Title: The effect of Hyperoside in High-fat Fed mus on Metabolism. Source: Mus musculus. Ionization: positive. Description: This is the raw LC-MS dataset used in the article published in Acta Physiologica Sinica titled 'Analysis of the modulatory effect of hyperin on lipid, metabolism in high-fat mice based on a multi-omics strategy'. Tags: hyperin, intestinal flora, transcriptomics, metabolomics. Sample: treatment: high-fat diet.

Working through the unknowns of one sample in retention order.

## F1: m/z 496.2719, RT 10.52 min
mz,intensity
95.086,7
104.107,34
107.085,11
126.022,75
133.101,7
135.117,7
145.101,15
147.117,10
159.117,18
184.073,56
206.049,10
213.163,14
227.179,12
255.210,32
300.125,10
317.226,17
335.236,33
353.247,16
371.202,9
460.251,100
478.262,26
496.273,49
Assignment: Precursor loses H2O to 478.262, 2 H2O to 460.251. Fragments with one fitting formula: 159.117 C12H15+, 147.117 C11H15+, 145.101 C11H13+, 135.117 C10H15+, 133.101 C10H13+, 107.085 C8H11+, 104.107 C5H14NO+, 95.086 C7H11+. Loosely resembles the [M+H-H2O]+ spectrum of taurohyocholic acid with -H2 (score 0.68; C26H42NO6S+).

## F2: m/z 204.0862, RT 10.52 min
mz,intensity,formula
57.071,4,C4H9+
60.045,19,C2H6NO+
84.045,33,C4H6NO+
96.045,5,C5H6NO+
98.060,5,C5H8NO+
126.055,100,C6H8NO2+ loss of C2H6O3
138.055,36,C7H8NO2+ loss of CH6O3
139.982,7,
144.065,19,C6H10NO3+ loss of C2H4O2
149.023,21,
162.076,8,C6H12NO4+ loss of C2H2O
168.065,9,C8H10NO3+ loss of 2 H2O
186.076,12,C8H12NO4+ loss of H2O
204.086,10,C8H14NO5+ precursor
Assignment: Likely N-acetylglucosamine, CC(=O)NC1C(O)OC(CO)C(O)C1O or a close isomer (C8H15NO6, [M+H-H2O]+). Class: Organooxygen compounds. (p = 0.77).
Chance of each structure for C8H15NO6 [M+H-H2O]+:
- N-acetylglucosamine, CC(=O)NC1C(O)OC(CO)C(O)C1O 0.22
- N-Acetyl-D-Mannosamine, CC(=O)NC(C=O)C(O)C(O)C(O)CO 0.05
- something else 0.73

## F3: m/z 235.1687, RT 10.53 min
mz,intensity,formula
57.071,6,C4H9+
81.070,6,C6H9+
93.070,4,C7H9+
95.086,7,C7H11+
101.060,3,C5H9O2+
107.086,5,C8H11+
109.101,4,C8H13+
118.086,4,
119.085,5,C9H11+
121.101,4,C9H13+
133.101,4,C10H13+
135.117,4,C10H15+
147.117,3,C11H15+ loss of C4H8O2
175.111,4,C12H15O+ loss of C3H8O
175.148,8,C13H19+ loss of C2H4O2
179.107,12,C11H15O2+ loss of C4H8
189.127,3,C13H17O+ loss of C2H6O
189.163,4,C14H21+ loss of CH2O2
194.154,9,
217.158,40,C15H21O+ loss of H2O
217.195,5,
235.169,100,C15H23O2+ precursor
Assignment: Likely formula C15H22O2 ([M+H]+, ion C15H23O2+). (p = 0.85).
Chance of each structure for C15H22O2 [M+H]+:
- Valerenic acid, CC(=CC1CCC(C)C2CCC(C)=C12)C(=O)O 0.48
- something else 0.52

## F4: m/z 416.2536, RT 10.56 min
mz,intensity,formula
70.066,7,C4H8N+
81.070,6,C6H9+
86.060,11,C4H8NO+
102.092,20,C5H12NO+
109.101,6,C8H13+
110.072,16,C5H8N3+
121.101,6,C9H13+
130.086,9,C6H12NO2+
147.117,6,C11H15+
152.082,18,C7H10N3O+
156.077,12,C6H10N3O2+
157.102,5,C12H13+
159.116,7,C12H15+
180.076,12,C8H10N3O2+
198.087,87,C8H12N3O3+
219.174,100,C15H23O+
297.221,5,C21H29O+
321.221,15,
323.237,7,
339.231,35,
357.242,24,
375.252,29,C21H33N3O3+•
Assignment: Tentative composition C23H34N3O4+. (p = 0.60)

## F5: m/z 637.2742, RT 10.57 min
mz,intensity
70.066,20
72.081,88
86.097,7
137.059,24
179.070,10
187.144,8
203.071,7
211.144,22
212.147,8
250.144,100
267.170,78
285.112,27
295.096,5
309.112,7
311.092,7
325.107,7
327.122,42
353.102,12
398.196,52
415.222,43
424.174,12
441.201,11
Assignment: Fragments with one fitting formula: 86.097 C5H12N+.

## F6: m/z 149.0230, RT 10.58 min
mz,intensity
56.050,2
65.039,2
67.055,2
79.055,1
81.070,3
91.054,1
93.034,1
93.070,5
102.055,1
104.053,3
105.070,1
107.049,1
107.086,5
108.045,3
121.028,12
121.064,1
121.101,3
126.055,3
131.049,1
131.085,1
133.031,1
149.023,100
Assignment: Ion formula C8H5O3+; adduct and structure open.

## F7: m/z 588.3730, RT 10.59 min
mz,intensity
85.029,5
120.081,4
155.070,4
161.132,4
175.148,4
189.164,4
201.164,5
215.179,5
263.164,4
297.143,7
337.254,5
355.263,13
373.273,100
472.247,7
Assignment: Tentative composition C30H54NO10+. Much of the strong signal is not assigned to this ion.

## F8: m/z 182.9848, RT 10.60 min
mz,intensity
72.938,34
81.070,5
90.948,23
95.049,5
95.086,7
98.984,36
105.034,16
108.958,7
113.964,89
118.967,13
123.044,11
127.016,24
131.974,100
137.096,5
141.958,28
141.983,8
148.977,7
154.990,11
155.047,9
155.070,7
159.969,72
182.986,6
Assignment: Likely iron adduct ion: FeC5H7N2O2+. (p = 0.93)

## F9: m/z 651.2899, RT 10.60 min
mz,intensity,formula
155.070,6,C8H11O3+
167.070,24,C9H11O3+
191.071,5,C11H11O3+
201.054,66,C12H9O3+
205.047,24,
213.054,19,C13H9O3+
231.065,19,C13H11O4+
303.065,25,C19H11O4+
307.096,7,C19H15O4+
320.068,7,
335.091,100,C20H15O5+
355.117,17,C20H19O6+
367.117,67,C21H19O6+
426.127,7,
Assignment: Tentative composition C35H43N2O10+. (p = 0.76)

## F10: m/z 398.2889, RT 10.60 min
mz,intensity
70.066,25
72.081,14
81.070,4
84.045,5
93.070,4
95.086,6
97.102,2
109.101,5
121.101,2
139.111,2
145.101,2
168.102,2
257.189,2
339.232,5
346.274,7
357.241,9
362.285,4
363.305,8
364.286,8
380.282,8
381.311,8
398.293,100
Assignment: Fragments with one fitting formula: 145.101 C11H13+, 139.111 C9H15O+, 121.101 C9H13+, 109.101 C8H13+, 97.102 C7H13+, 95.086 C7H11+, 93.070 C7H9+, 84.045 C4H6NO+, 81.070 C6H9+.

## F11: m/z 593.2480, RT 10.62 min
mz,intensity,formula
70.066,10,C4H8N+
72.081,38,C4H10N+
98.060,25,C5H8NO+
115.087,19,C5H11N2O+
137.060,44,C8H9O2+
169.050,6,C8H9O4+
177.054,100,C10H9O3+
237.091,6,C16H13O2+
267.101,8,C17H15O3+
283.095,6,C17H15O4+
301.107,6,C17H17O5+
311.127,20,C19H19O4+
336.121,6,
344.172,7,
373.106,5,C23H17O5+
405.133,6,C24H21O6+
431.111,10,
463.139,8,C26H23O8+
479.170,7,C27H27O8+
489.165,5,C27H25N2O7+
490.149,9,C27H24NO8+
561.222,28,C31H33N2O8+ loss of CH4O
Assignment: Likely formula C32H36N2O9 ([M+H]+, ion C32H37N2O9+). (p = 0.73)

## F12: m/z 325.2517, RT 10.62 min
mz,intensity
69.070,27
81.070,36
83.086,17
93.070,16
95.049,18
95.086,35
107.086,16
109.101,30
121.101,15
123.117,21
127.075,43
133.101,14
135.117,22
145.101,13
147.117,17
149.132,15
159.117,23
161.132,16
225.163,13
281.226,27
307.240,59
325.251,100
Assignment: Fragments with one fitting formula: 161.132 C12H17+, 159.117 C12H15+, 149.132 C11H17+, 147.117 C11H15+, 145.101 C11H13+, 135.117 C10H15+, 133.101 C10H13+, 123.117 C9H15+, 121.101 C9H13+, 109.101 C8H13+, 107.086 C8H11+, 95.086 C7H11+, 95.049 C6H7O+, 93.070 C7H9+, 83.086 C6H11+, 81.070 C6H9+.

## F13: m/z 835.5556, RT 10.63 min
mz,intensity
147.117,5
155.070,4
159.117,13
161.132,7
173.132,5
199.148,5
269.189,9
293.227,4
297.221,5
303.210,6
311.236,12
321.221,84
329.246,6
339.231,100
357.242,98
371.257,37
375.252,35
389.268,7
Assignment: Fragments with one fitting formula: 161.132 C12H17+, 159.117 C12H15+, 147.117 C11H15+.

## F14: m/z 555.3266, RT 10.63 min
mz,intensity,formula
70.066,20,C4H8N+
81.034,11,C5H5O+
110.060,8,C6H8NO+
121.101,12,C9H13+
137.059,10,C8H9O2+
148.076,14,C9H10NO+
160.076,18,C10H10NO+
176.091,25,C7H14NO4+
178.086,41,C10H12NO2+
243.175,8,C17H23O+
253.159,9,C18H21O+
357.249,5,
435.262,11,C24H37NO6+•
447.267,7,
453.275,66,C27H37N2O4+
465.270,10,
471.285,100,C27H39N2O5+ loss of CH8O4
483.285,26,C28H39N2O5+ loss of H8O4
493.275,9,
501.294,32,C25H43NO9+•
519.307,10,C28H43N2O7+ loss of 2 H2O
537.317,13,C28H45N2O8+ loss of H2O
Assignment: Tentative composition C28H47N2O9+. (p = 0.55)

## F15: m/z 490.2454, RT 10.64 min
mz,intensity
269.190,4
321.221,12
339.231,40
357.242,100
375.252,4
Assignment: Tentative composition C23H40NO8S+. Another ion of the same compound would help confirm this. Much of the strong signal is not assigned to this ion.

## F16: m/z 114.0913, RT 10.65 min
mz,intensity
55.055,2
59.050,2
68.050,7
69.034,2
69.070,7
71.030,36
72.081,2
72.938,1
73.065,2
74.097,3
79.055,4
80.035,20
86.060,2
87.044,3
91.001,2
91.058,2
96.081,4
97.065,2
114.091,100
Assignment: Tentative composition C6H12NO+. The call may need more than this one scan.

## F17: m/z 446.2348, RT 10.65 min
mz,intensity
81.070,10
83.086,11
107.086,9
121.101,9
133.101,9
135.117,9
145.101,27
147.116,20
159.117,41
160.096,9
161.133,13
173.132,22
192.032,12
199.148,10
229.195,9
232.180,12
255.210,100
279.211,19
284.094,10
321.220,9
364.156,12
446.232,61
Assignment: Fragments with one fitting formula: 173.132 C13H17+, 161.133 C12H17+, 160.096 C7H14NO3+, 159.117 C12H15+, 147.116 C11H15+, 145.101 C11H13+, 135.117 C10H15+, 121.101 C9H13+, 107.086 C8H11+, 83.086 C6H11+, 81.070 C6H9+. Formula candidates: C28H33ClN3+ (score 0.31, explains 88%).

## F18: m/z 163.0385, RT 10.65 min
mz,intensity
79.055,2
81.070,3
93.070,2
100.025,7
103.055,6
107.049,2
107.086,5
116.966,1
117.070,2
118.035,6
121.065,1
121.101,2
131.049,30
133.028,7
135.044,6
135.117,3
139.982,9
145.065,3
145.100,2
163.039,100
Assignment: Ion formula C9H7O3+; adduct and structure open.

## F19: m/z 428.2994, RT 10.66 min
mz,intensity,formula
95.086,5,C7H11+
137.059,8,C8H9O2+
191.070,6,C11H11O3+
192.074,5,
239.143,4,
269.190,10,
303.210,7,
311.236,5,
321.221,100,
322.224,4,
339.231,99,C23H31O2+ loss of H11NO4
340.235,5,
356.149,9,
357.242,39,C23H33O3+ loss of H9NO3
375.253,10,C23H35O4+ loss of 2 H2O + NH3
Assignment: Likely formula C23H38O6 ([M+NH4]+, ion C23H42NO6+). Class: Steroids and steroid derivatives. (p = 0.93)

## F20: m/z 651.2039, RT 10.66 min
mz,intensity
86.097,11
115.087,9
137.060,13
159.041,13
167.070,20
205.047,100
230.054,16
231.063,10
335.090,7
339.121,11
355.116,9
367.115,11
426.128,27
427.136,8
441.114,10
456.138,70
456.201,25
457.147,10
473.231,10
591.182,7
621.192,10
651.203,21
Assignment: Fragments with one fitting formula: 137.060 C8H9O2+, 115.087 C5H11N2O+.

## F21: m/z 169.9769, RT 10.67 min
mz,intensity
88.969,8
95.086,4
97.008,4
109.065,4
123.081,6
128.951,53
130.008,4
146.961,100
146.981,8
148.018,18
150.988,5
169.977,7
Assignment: Likely iron adduct ion: FeC4H6N2O2+. (p = 0.77)

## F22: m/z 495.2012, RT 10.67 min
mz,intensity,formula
130.065,15,
397.234,100,C23H34NaO4+ loss of H2O4S
415.245,21,C23H36NaO5+ loss of SO3
Assignment: Likely formula C23H36O8S ([M+Na]+, ion C23H36NaO8S+). (p = 0.77)
